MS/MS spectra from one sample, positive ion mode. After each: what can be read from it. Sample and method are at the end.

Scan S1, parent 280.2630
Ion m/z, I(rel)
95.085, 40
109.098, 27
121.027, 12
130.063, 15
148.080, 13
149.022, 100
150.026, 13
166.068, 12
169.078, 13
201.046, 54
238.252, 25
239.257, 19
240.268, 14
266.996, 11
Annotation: Tentative composition C18H34NO+. A better scan would help confirm this. Some main peaks are unassigned, so the spectrum may be mixed. RT = 10.8 min

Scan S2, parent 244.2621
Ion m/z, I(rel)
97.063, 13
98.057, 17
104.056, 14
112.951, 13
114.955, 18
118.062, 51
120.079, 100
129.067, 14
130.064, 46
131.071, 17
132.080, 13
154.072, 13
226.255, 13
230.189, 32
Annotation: Tentative composition C15H34NO+. This ion alone may not settle the call. Some main peaks are unassigned, so the spectrum may be mixed. RT = 11.0 min

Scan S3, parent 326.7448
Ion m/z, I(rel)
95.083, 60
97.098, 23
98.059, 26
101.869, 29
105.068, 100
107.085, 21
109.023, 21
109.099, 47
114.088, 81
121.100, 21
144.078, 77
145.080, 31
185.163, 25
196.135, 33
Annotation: Fragments with one fitting formula: 107.085 C8H11+, 97.098 C7H13+. RT = 8.2 min

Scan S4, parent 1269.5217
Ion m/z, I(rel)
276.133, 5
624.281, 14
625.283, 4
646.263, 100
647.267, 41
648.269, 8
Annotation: Composition C70H74N10NaO12+; not identified further. This ion alone may not settle the call. Some main peaks are unassigned, so the spectrum may be mixed. RT = 7.9 min

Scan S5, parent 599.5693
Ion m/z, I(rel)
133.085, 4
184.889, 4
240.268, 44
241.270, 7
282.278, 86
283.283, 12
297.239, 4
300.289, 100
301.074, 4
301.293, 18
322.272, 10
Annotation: Possibly a dimer of the ion at 300.289. Formula candidates: C36H75N2O4+ (score 0.53, explains 77%). Under C36H75N2O4+: assigned ions: 322.272 C20H36NO2+, 300.289 C18H38NO2+, 297.239 C18H33O3+, 282.278 C18H36NO+, 240.268 C16H34N+. RT = 11.5 min

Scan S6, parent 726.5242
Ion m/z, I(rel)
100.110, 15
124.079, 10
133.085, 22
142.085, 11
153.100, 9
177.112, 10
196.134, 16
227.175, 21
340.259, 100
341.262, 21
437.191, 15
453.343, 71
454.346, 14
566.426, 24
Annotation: Tentative composition C40H68N7O5+. (p = 0.59). RT = 8.4 min.
Ranked candidates for C40H67N7O5 [M+H]+: CNC(C(=O)N(C)C(C(=O)N(C)C(C(=O)N(C)C(C(=O)N(C)C(C(=O)NCCc1c[nH]c2ccccc12)C(C)C)C(C)C)C(C)C)C(C)C)C(C)C: 0.08 | CC(C)C(NC(=O)C(C(C)C)N(C)C)C(=O)N(C)C(C(=O)N(C)C(C(=O)N(C)C(C(=O)NCCc1c[nH]c2ccccc12)C(C)C)C(C)C)C(C)C (in silico): 0.04 | CNC(CC(C)C)C(=O)N(C)C(C(=O)NC(C(=O)N(C)C(C(=O)N(C)C(C(=O)NCCc1c[nH]c2ccccc12)C(C)C)C(C)C)C(C)C)C(C)C: 0.03 | none of these: 0.85
Peak assignments: m/z 100.110 C6H14N+ | m/z 142.085 C7H12NO2+ | m/z 153.100 C8H13N2O+

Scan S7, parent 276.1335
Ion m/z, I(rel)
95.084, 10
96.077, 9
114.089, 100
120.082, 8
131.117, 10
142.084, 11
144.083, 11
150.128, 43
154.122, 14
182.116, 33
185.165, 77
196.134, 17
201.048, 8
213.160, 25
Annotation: Tentative composition C14H18N3O3+. The call may need more than this one scan. RT = 8.0 min

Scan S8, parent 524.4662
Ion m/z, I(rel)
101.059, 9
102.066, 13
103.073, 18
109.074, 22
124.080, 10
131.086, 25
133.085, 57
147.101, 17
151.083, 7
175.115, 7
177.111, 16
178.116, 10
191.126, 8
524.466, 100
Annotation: No annotation. RT = 9.2 min

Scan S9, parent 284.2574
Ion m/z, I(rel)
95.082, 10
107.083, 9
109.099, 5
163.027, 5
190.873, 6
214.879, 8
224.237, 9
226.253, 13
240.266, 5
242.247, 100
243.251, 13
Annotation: C17H34NO2+; most likely C17H33NO2 as [M+H]+. No structure assigned. (p = 0.79). RT = 11.5 min.
Peak assignments: m/z 107.083 C8H11+ | m/z 109.099 C8H13+ | m/z 224.237 C15H30N+ | m/z 240.266 C16H34N+ | m/z 242.247 C15H32NO+

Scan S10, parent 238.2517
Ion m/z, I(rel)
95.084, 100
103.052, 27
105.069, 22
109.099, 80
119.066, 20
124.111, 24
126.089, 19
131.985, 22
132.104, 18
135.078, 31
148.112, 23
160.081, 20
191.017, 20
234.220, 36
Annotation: Tentative composition C16H32N+. Some main peaks are unassigned, so the spectrum may be mixed. RT = 9.2 min

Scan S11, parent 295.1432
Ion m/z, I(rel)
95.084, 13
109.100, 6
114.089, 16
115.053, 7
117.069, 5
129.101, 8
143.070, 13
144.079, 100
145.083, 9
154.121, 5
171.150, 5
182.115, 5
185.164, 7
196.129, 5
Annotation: C18H19N2O2+; most likely C18H18N2O2 as [M+H]+. No structure assigned. A better scan would help confirm this. (p = 0.80). RT = 7.1 min.
Ranked candidates for C18H18N2O2 [M+H]+: O=C(Cc1ccccc1O)NCCc1c[nH]c2ccccc12 (in silico): 0.13 | none of these: 0.87
Peak assignments: m/z 95.084 C7H11+ | m/z 109.100 C8H13+ | m/z 114.089 C6H12NO+ | m/z 115.053 C9H7+ | m/z 117.069 C9H9+ | m/z 129.101 C6H13N2O+ | m/z 144.079 C10H10N+

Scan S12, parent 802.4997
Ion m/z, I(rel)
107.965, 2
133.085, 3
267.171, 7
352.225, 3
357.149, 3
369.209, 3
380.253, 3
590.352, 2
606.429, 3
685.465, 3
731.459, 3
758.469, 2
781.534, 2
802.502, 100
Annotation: C39H69N7NaO9+; most likely C39H69N7O9 as [M+Na]+. No structure assigned. This ion alone may not settle the call. (p = 0.74). RT = 9.7 min

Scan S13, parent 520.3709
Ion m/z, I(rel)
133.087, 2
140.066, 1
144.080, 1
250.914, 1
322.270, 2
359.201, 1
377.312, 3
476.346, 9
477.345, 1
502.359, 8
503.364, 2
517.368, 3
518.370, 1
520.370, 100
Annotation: Losses from the precursor: H2O to 502.359. Fragments with one fitting formula: 144.080 C10H10N+. Formula candidates: C29H50N3O5+ (score 0.49, explains 66%). RT = 11.5 min

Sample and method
Species: Xenorhabdus
Acquired on: impact
Preparation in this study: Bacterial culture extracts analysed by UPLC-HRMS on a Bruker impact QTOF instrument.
Study design: UPLC-HRMS screen of 30 entomopathogenic bacterial strains of the genera Xenorhabdus and Photorhabdus. Culture extracts of each strain were measured alongside blanks and medium controls to compare their metabolite profiles.
Data set: Xenorhabdus Photorhabdus GoetheUni
